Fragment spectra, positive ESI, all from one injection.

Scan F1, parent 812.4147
110.0694:12 120.0796:16 199.1055:24 221.1117:13[C8H17N2O5+] 233.1623:17 261.1590:23[C15H21N2O2+] 282.1416:14 318.1646:100 319.1681:13 330.1796:35[C18H24N3O3+] 331.1806:12 348.1890:14 465.2391:12 812.4133:18[C40H58N7O11+ (precursor)]
Annotation: Tentative composition C40H58N7O11+. Confidence 0.69. Eluted at 282 s.
Structure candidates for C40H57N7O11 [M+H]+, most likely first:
- CC(C)CC(NC(=O)C(N)Cc1ccccc1)C(=O)NC(CO)C(=O)NC(Cc1ccccc1)C(=O)N1CCCC1C(=O)NC(C(=O)NC(C(=O)O)C(C)O)C(C)O (in silico) 0.13
- other 0.87

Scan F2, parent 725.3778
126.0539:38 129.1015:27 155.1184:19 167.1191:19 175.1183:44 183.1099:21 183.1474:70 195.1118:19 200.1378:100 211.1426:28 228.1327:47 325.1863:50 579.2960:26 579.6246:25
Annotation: Small ions: 155.1184 C8H15N2O+. Eluted at 262 s.

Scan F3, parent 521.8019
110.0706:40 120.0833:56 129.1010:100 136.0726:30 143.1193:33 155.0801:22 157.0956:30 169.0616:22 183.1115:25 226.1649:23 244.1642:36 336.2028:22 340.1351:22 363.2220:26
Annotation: No confident match or formula. Eluted at 263 s.

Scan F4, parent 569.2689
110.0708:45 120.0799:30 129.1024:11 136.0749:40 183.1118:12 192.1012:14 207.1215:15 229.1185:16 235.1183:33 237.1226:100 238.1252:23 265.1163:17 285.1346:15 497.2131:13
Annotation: Not annotated. Eluted at 270 s.

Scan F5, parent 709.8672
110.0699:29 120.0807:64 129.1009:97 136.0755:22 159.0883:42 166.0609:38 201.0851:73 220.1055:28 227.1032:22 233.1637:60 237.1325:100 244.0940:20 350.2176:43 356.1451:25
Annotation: Unknown. Eluted at 291 s.

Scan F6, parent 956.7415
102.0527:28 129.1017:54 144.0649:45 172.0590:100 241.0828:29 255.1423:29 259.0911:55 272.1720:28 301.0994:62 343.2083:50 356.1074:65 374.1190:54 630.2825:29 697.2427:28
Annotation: Small ions: 144.0649 C6H10NO3+. Eluted at 265 s.

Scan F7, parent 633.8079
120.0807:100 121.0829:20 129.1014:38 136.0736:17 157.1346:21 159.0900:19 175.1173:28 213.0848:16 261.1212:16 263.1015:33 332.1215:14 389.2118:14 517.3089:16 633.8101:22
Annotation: Not annotated. Eluted at 251 s.

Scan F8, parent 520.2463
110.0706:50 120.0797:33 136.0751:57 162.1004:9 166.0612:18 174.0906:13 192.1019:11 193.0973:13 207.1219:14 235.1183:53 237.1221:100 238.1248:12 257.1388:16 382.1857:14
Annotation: Unknown. Eluted at 303 s.

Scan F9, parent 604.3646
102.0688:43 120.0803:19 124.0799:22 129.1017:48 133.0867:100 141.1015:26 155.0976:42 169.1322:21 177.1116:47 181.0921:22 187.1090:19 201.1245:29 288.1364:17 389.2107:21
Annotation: No confident match or formula. Eluted at 302 s.

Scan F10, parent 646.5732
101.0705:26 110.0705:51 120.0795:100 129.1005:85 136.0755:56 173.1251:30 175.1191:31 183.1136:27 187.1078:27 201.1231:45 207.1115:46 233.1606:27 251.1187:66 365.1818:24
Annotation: Small ions: 101.0705 C4H9N2O+. Eluted at 276 s.

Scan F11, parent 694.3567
110.0709:89[C5H8N3+] 120.0793:100 129.1009:91 136.0776:53 155.0833:40 169.0923:39 171.0790:41[C12H11O+] 185.0913:45[C8H13N2O3+] 201.1231:65[C9H17N2O3+] 211.1488:37 226.1534:36[C11H20N3O2+] 230.1164:37[C14H16NO2+] 237.1231:68[C12H17N2O3+] 265.1163:36[C13H17N2O4+]
Annotation: Ion C35H48N7O8+, likely [M+H]+ of C35H47N7O8; structure open. A better scan would help confirm this. Confidence 0.82. Eluted at 279 s.
Structure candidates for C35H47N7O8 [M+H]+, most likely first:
- CC(NC(=O)C(NC(=O)CNC(=O)C1CCCN1C(=O)CNC(=O)C(N)Cc1ccccc1)C(C)C)C(=O)NC(Cc1ccccc1)C(=O)O (in silico) 0.18
- other 0.82

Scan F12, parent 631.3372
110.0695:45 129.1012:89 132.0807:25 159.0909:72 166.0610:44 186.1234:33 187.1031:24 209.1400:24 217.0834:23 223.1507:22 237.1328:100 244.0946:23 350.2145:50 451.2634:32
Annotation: Small ions: 132.0807 C9H10N+. Eluted at 297 s.

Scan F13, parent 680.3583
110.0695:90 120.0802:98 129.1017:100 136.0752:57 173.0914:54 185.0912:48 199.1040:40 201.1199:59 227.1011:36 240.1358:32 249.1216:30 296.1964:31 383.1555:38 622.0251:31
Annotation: Not annotated. Eluted at 252 s.

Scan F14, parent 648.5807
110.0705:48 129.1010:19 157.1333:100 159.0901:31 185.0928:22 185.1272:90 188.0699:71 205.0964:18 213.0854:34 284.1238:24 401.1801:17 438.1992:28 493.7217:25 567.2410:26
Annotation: No confident match or formula. Eluted at 252 s.

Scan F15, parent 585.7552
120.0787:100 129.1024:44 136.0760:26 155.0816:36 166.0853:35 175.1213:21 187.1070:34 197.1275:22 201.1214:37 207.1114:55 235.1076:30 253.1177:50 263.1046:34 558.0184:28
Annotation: Small ions: 136.0760 C8H10NO+. Eluted at 275 s.

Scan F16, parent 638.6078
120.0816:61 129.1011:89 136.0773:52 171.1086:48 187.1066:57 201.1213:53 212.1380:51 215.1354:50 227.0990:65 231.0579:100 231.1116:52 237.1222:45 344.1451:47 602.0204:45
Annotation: Tentative composition C40H80NO4+. Much of the strong signal is not assigned to this ion. Eluted at 256 s.

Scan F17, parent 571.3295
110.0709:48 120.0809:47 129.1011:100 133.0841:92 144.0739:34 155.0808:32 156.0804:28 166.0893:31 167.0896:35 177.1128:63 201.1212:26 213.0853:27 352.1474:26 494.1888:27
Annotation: Small ions: 156.0804 C11H10N+. Eluted at 296 s.

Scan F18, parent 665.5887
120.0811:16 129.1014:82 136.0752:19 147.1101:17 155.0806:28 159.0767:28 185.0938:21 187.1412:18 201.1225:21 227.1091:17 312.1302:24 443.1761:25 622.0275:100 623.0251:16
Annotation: No confident match or formula. Eluted at 276 s.

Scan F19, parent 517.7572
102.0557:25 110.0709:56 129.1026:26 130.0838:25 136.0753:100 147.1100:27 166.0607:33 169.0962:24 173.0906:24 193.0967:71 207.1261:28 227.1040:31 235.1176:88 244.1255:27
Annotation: Small ions: 102.0557 C4H8NO2+. Eluted at 254 s.

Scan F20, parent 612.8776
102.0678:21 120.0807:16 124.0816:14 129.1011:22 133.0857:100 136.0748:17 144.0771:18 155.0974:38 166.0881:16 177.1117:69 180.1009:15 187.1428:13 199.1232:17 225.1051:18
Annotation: Unknown. Eluted at 302 s.

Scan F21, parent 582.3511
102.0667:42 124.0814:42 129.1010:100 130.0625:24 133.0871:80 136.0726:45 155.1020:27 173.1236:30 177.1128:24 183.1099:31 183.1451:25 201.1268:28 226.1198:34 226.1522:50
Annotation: Not annotated. Eluted at 299 s.

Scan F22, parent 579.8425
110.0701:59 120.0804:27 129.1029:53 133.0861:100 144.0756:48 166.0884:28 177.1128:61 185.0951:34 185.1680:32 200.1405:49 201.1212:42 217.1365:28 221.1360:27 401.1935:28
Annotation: No confident match or formula. Eluted at 296 s.

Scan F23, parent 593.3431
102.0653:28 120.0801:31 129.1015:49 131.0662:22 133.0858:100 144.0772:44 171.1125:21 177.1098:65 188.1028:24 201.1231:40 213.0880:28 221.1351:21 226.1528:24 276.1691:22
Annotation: No confident match or formula. Eluted at 299 s.

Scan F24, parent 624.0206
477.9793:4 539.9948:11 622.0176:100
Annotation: Reads as inorganic or metal-containing ion. Confidence 0.80. Eluted at 281 s.

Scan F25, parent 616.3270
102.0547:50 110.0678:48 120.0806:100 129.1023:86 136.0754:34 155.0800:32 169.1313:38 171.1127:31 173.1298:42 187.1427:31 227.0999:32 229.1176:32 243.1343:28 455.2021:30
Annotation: Small ions: 102.0547 C4H8NO2+. Eluted at 261 s.

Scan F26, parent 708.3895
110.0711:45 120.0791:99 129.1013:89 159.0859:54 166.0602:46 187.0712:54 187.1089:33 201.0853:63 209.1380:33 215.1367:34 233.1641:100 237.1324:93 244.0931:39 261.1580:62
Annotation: Unassigned. Eluted at 290 s.

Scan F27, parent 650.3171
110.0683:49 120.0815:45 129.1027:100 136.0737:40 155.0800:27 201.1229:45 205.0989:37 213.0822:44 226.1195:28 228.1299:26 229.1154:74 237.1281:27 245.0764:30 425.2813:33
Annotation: Not annotated. Eluted at 298 s.

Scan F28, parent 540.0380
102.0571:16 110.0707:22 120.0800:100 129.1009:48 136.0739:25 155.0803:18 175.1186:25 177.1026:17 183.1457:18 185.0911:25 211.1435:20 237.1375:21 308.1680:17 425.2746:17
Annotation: No annotation. Eluted at 259 s.

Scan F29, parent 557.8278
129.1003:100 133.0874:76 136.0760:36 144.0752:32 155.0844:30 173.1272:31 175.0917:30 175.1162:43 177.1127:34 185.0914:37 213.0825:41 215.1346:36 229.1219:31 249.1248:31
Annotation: Small ions: 144.0752 C5H10N3O2+, 136.0760 C8H10NO+. Eluted at 292 s.

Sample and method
Sample origin: Homo sapiens
MS platform: maXis
Preparation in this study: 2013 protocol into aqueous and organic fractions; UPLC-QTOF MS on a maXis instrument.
Sample: method: aqueous extract, maXis; material: gastrointestinal mucosal biopsy or stool
Study: Human dataset
